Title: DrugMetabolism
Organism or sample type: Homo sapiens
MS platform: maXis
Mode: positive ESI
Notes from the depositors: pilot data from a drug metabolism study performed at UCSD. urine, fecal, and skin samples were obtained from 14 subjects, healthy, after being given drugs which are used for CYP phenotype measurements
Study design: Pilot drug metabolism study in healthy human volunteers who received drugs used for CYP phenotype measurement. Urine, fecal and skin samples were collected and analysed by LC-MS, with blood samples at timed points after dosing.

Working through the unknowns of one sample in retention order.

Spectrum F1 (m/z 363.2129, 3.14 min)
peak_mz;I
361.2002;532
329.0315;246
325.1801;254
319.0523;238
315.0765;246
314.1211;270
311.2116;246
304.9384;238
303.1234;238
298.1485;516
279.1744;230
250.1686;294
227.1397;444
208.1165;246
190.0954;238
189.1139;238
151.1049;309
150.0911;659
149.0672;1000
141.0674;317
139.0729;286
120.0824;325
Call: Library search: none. No formula scored well.

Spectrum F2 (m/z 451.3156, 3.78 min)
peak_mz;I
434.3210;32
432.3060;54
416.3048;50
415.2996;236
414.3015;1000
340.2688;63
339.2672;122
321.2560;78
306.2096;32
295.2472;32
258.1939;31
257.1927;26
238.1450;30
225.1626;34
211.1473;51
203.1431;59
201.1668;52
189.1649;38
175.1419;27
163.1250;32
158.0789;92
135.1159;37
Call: Tentative composition C25H43N2O5+. Much of the strong signal is not assigned to this ion.

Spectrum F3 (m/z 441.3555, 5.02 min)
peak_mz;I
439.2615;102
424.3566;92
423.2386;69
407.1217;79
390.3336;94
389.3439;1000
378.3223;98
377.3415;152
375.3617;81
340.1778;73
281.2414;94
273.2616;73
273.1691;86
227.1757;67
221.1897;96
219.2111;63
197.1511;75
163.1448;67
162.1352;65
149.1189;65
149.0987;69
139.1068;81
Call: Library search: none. Ranked ion formulas (unconfirmed): C26H49O5+ (49% of fragment height). Losses from the precursor: CH2O2 + H2O to 377.3415.

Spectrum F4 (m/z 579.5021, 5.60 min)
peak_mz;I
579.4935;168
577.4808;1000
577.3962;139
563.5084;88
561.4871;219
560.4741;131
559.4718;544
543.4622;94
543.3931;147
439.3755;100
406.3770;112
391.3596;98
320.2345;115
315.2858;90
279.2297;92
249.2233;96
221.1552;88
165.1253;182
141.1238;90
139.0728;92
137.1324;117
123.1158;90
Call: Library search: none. No formula scored well. Losses from the precursor: H2O to 561.4871. Fragments with one fitting formula: 137.1324 C10H17+.

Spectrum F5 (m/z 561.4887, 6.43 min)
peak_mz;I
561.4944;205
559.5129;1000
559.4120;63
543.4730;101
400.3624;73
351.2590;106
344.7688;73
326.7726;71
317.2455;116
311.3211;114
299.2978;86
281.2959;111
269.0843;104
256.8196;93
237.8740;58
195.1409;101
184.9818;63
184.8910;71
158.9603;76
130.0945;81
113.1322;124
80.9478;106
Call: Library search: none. No formula scored well. Losses from the precursor: H2O to 543.4730. Fragments with one fitting formula: 113.1322 C8H17+.
